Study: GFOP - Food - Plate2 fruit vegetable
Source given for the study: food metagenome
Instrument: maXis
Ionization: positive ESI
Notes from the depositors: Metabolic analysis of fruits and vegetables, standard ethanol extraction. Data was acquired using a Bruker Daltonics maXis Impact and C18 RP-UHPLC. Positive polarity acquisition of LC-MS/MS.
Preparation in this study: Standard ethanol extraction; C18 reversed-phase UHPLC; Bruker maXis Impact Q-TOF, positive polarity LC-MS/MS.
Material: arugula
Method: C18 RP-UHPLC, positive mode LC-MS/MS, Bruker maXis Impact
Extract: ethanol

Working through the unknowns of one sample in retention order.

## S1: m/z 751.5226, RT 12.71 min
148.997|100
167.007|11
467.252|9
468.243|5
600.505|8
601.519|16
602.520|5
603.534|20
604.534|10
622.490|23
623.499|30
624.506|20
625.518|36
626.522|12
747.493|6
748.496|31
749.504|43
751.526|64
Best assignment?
Likely formula C41H77O8P ([M+Na]+, ion C41H77NaO8P+). Class: Glycerophospholipids. (p = 0.97).
Assigned peaks: 148.997 = C2H7NaO4P+; 167.007 = C2H9NaO5P+; 467.252 = C23H41NaO6P+; 751.526 = C41H77NaO8P+ precursor
Candidates for C41H77O8P [M+Na]+, with the chance of each: 0.30 CCCCCCCCC=CCCCCCCCC(=O)OCC(COP(=O)(O)OCC)OC(=O)CCCCCCCC=CCCCCCCCC; 0.07 CCCCCCCCC=CCCCCCCCC(=O)OCC(COP(=O)(OC)OC)OC(=O)CCCCCCCC=CCCCCCCCC; 0.63 not listed

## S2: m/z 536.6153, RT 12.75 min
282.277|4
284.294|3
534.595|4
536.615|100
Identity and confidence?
Best ion formula, uncertain: C37H78N+. A better scan would help confirm this.

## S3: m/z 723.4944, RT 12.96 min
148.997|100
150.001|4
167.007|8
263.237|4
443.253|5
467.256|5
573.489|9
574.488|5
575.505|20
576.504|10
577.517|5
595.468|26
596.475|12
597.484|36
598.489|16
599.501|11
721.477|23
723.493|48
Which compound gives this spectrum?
Tentatively CCCCCC=CCC=CCCCCCCCC(=O)OCC(COP(=O)(O)OCC)OC(=O)CCCCCCCCCCCCCCC or a related isomer (C39H73O8P, [M+Na]+). (p = 0.53).
Assigned peaks: 148.997 = C2H7NaO4P+; 443.253 = C21H41NaO6P+; 573.489 = C37H65O4+ (C2H8NaO4P lost); 575.505 = C37H67O4+ (C2H6NaO4P lost); 577.517 = C35H70NaO4+ (C4H3O4P lost); 599.501 = C37H68NaO4+ (C2H5O4P lost); 723.493 = C39H73NaO8P+ precursor
Candidates for C39H73O8P [M+Na]+, with the chance of each: 0.30 1-palmitoyl-2-linoleoyl-glycero-3-phosphoethanol, CCCCCC=CCC=CCCCCCCCC(=O)OC(COC(=O)CCCCCCCCCCCCCCC)COP(=O)(O)OCC; 0.20 CCCCCC=CCC=CCCCCCCCC(=O)OCC(COP(=O)(O)OCC)OC(=O)CCCCCCCCCCCCCCC; 0.04 CCCCCC=CCC=CCCCCCCCC(=O)OC(COC(=O)C(C)CCCCCCCCCCCCC)COP(=O)(O)OCC; 0.46 not listed

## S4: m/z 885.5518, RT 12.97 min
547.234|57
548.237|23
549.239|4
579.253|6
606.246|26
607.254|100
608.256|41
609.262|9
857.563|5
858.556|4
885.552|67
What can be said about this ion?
Likely formula C55H72N4O6 ([M+H]+, ion C55H73N4O6+). (p = 0.90).
Assigned peaks: 547.234 = C33H31N4O4+; 606.246 = C35H34N4O6+•; 607.254 = C35H35N4O6+; 885.552 = C55H73N4O6+ precursor
Candidates for C55H72N4O6 [M+H]+, with the chance of each: 0.30 C=CC1=C(C)C2=NC1=CC1=NC(=C(CC)C1=CO)C=c1[nH]c3c(c1C)C(=O)C(C(=O)OC)C=3C1=NC(=C2)C(C)C1CCC(=O)OCC=C(C)CCCC(C)CCCC(C)CCCC(C)C; 0.07 C=CC1=C(C)C2=NC1=CC1=NC(=CC3=NC4=C(C5=NC(=C2)C(C)C5CCC(=O)OCC=C(C)CCCC(C)CCCC(C)CCCC(C)C)C(O)(C(=O)OC)C(=O)C4=C3C)C(CC)=C1C; 0.04 C=CC1=C2C=C3N=C(C=c4[nH]c5c(c4C)C(=O)C(C(=O)OC)C=5C4=NC(=CC(=N2)C1=CO)C(C)C4CCC(=O)OCC=C(C)CCCC(C)CCCC(C)CCCC(C)C)C(CC)=C3C; 0.59 not listed

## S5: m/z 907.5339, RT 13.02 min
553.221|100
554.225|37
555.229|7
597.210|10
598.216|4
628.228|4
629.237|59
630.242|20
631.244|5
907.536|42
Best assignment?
Best ion formula, uncertain: C55H72N4NaO6+. (p = 0.51).
Assigned peaks: 597.210 = C34H30N4NaO5+; 907.536 = C55H72N4NaO6+ precursor
Candidates for C55H72N4O6 [M+Na]+, with the chance of each: 0.12 Pheophytin-b, C=Cc1c(C)c2cc3nc(c4c5[nH]c(cc6nc(cc1[nH]2)C(C=O)=C6CC)c(C)c5C(=O)C4C(=O)OC)C(CCC(=O)OCC=C(C)CCCC(C)CCCC(C)CCCC(C)C)C3C; 0.88 not listed

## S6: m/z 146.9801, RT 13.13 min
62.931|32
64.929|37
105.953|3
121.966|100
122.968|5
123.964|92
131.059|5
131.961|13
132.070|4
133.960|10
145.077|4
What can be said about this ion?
Likely inorganic or metal-containing ion. (p = 0.80)

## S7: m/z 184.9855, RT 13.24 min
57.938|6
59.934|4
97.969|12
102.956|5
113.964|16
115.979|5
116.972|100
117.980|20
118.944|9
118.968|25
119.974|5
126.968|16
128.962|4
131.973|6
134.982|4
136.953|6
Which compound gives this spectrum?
Likely inorganic or metal-containing ion. (p = 0.80)

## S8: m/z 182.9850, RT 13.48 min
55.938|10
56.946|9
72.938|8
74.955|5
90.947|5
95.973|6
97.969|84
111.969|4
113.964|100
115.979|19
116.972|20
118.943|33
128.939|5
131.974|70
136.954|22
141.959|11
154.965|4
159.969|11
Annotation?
Likely inorganic or metal-containing ion. (p = 0.80)

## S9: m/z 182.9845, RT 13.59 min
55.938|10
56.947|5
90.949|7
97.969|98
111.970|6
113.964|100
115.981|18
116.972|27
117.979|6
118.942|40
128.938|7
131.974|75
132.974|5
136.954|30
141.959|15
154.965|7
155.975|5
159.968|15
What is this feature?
Likely inorganic or metal-containing ion. (p = 0.80)
